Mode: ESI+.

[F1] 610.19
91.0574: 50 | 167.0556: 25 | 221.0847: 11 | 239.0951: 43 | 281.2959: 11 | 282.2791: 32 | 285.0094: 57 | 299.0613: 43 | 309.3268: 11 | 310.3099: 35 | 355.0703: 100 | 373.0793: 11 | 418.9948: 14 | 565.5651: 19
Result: Likely siloxane background ion. Eluted at 735 s.

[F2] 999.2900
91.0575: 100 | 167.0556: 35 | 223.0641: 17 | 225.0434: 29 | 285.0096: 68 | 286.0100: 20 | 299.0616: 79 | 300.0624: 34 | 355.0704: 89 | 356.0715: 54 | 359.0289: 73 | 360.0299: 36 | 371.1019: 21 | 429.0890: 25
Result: Likely siloxane background ion. Eluted at 737 s.

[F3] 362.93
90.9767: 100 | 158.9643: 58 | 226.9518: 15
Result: Probably not a sample metabolite as such: salt cluster ion, C2H9O10SNa6+. Eluted at 739 s.

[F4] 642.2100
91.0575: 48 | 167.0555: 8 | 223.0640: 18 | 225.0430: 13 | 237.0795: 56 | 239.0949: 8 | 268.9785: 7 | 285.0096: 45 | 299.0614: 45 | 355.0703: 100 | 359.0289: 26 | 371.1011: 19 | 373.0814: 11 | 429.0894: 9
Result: Likely siloxane background ion. Eluted at 743 s.

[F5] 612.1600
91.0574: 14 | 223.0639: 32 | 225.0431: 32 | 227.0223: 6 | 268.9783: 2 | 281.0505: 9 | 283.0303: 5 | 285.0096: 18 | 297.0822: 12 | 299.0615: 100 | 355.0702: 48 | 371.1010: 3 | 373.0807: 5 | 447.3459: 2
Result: Likely siloxane background ion. Eluted at 744 s.

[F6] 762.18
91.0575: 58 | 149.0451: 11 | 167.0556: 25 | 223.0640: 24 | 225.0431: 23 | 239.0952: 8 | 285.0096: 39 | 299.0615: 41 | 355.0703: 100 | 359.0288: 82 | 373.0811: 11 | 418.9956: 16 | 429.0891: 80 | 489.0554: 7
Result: Likely siloxane background ion. Eluted at 745 s.

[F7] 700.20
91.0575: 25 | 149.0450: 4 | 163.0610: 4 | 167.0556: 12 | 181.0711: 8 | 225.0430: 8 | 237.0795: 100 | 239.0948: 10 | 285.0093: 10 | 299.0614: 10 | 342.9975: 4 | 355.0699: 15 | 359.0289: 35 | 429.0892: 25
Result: Likely siloxane background ion. Eluted at 746 s.

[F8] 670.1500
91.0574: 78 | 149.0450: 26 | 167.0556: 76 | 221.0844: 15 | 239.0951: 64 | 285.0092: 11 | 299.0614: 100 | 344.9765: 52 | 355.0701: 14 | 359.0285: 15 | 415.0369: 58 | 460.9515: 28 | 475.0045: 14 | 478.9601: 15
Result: Likely siloxane background ion. Eluted at 748 s.

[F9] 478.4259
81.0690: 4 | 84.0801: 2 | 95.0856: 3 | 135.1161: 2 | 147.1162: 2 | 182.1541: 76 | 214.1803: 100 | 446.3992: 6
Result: No confident formula. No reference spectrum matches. Eluted at 751 s.

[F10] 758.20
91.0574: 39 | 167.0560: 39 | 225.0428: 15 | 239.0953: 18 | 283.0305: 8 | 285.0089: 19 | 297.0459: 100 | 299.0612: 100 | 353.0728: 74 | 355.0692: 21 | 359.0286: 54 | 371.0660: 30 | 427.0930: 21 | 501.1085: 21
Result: Likely siloxane background ion. Eluted at 752 s.

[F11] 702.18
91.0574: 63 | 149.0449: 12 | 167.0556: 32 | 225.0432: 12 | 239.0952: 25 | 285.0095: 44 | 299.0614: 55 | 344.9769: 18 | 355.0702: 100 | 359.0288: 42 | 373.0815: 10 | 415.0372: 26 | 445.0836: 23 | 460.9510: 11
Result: Likely siloxane background ion. Eluted at 754 s.

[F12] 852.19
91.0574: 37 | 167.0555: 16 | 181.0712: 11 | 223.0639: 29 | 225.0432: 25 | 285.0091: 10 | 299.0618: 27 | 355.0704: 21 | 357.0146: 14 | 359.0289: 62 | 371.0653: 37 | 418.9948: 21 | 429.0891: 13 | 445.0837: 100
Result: Likely siloxane background ion. Eluted at 754 s.

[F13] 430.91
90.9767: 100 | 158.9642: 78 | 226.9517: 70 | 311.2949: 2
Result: Likely inorganic or metal-containing ion. Eluted at 756 s.

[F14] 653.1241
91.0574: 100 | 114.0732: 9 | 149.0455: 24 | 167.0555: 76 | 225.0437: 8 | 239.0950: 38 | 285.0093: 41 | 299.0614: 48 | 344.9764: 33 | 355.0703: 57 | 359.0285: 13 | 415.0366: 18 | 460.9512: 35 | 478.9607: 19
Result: Likely siloxane background ion. Eluted at 758 s.

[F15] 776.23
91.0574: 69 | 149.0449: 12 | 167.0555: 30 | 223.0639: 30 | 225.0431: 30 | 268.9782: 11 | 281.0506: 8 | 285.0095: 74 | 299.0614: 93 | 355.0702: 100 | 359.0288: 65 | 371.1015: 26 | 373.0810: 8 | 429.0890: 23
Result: Likely siloxane background ion. Eluted at 759 s.

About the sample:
Source given for the study: environmental samples
MS platform: Q Exactive
Material: reef seawater dissolved organic matter (PPL extract)
Setting: coral reef, Moorea
Extract: solid-phase extraction (PPL)
Study: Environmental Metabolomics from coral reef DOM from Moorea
